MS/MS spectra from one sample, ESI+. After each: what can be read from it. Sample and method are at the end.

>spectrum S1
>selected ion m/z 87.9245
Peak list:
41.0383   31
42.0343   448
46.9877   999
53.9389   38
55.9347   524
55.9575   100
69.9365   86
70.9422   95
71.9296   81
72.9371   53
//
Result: Likely inorganic or metal-containing ion. Confidence 0.80.

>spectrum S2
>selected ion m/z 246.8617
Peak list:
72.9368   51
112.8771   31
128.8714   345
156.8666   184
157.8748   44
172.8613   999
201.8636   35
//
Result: Likely inorganic or metal-containing ion. Confidence 0.80.

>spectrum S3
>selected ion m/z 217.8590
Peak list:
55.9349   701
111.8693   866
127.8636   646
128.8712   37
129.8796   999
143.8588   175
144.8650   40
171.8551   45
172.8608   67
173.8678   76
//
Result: Likely inorganic or metal-containing ion. Confidence 0.80.

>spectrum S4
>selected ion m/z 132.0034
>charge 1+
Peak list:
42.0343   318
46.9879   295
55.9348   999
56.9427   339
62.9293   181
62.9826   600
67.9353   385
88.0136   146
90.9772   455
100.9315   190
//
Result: Likely inorganic or metal-containing ion. Confidence 0.80.

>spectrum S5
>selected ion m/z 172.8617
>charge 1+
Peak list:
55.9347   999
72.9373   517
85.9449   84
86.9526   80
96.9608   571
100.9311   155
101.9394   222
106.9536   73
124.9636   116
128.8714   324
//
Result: Likely inorganic or metal-containing ion. Confidence 0.80.

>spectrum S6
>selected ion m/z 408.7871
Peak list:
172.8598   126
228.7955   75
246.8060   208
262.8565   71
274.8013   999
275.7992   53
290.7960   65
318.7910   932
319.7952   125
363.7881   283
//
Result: Likely inorganic or metal-containing ion. Confidence 0.80.

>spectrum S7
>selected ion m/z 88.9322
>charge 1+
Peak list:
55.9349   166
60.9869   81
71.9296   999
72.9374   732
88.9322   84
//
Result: Likely inorganic or metal-containing ion. Confidence 0.80.

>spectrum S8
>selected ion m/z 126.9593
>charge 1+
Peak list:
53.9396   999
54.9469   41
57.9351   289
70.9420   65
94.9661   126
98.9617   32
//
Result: Likely inorganic or metal-containing ion. Confidence 0.80.

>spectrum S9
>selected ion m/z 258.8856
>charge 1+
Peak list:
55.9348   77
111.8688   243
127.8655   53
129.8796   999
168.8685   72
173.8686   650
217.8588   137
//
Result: Likely inorganic or metal-containing ion. Confidence 0.80.

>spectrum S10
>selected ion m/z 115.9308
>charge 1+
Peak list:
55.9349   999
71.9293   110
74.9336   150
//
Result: Likely inorganic or metal-containing ion. Confidence 0.80.

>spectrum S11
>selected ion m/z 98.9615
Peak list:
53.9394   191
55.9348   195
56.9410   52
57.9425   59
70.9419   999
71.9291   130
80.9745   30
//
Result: Likely inorganic or metal-containing ion. Confidence 0.80.

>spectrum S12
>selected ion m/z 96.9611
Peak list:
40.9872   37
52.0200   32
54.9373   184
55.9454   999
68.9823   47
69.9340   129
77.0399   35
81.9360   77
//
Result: Likely inorganic or metal-containing ion. Confidence 0.80.

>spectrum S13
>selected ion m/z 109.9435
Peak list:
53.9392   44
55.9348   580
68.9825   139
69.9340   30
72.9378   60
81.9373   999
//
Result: Likely inorganic or metal-containing ion. Confidence 0.80.

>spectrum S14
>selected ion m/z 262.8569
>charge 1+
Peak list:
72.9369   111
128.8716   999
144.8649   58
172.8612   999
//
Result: Likely inorganic or metal-containing ion. Confidence 0.80.

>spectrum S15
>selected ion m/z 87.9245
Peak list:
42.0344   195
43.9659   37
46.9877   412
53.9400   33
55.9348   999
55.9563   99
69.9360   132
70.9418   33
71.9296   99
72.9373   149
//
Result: Likely inorganic or metal-containing ion. Confidence 0.80.

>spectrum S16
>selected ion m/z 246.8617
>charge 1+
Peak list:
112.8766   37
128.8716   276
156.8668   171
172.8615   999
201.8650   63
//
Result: Likely inorganic or metal-containing ion. Confidence 0.80.

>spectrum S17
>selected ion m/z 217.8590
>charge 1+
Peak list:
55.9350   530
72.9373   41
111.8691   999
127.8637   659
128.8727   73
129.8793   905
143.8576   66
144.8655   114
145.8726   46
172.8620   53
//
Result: Likely inorganic or metal-containing ion. Confidence 0.80.

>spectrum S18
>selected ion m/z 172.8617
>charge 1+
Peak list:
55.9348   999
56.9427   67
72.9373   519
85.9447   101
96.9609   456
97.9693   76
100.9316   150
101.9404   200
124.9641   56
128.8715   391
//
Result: Likely inorganic or metal-containing ion. Confidence 0.80.

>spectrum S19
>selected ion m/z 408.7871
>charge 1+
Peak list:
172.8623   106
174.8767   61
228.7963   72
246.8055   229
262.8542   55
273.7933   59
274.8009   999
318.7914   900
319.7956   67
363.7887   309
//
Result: Likely inorganic or metal-containing ion. Confidence 0.80.

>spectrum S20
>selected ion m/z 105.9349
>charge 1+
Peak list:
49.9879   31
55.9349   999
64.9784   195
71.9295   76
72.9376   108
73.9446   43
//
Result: Likely inorganic or metal-containing ion. Confidence 0.80.

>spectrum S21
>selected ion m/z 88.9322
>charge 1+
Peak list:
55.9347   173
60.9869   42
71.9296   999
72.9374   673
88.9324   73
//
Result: Likely inorganic or metal-containing ion. Confidence 0.80.

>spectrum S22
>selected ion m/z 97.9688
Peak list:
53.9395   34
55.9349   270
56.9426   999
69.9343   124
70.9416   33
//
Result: Likely inorganic or metal-containing ion. Confidence 0.80.

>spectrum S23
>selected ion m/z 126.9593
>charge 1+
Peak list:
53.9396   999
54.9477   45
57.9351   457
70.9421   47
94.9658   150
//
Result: Likely inorganic or metal-containing ion. Confidence 0.80.

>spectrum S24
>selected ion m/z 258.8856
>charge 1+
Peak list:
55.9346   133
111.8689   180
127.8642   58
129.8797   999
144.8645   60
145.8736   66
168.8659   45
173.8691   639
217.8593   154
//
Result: Likely inorganic or metal-containing ion. Confidence 0.80.

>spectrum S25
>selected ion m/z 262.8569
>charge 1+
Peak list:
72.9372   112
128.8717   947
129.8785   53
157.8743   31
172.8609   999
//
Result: Likely inorganic or metal-containing ion. Confidence 0.80.

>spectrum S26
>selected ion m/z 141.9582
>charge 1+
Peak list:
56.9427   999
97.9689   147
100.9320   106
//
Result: Likely inorganic or metal-containing ion. Confidence 0.80.

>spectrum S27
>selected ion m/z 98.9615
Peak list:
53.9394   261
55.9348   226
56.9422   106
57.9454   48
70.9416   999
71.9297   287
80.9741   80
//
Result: Likely inorganic or metal-containing ion. Confidence 0.80.

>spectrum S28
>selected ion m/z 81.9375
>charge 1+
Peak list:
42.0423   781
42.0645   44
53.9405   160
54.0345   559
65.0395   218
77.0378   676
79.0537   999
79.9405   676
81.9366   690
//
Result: No formula scored well. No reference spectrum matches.

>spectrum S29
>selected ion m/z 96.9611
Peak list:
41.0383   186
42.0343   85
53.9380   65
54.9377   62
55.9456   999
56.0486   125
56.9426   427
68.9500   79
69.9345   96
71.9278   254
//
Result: Likely inorganic or metal-containing ion. Confidence 0.80.

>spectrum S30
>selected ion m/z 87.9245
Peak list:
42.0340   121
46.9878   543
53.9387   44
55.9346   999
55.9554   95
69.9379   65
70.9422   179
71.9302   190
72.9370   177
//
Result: Likely inorganic or metal-containing ion. Confidence 0.80.

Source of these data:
Organism or sample type: Homo sapiens
Mass spectrometer: 6545 Q-TOF LC/MS
Title: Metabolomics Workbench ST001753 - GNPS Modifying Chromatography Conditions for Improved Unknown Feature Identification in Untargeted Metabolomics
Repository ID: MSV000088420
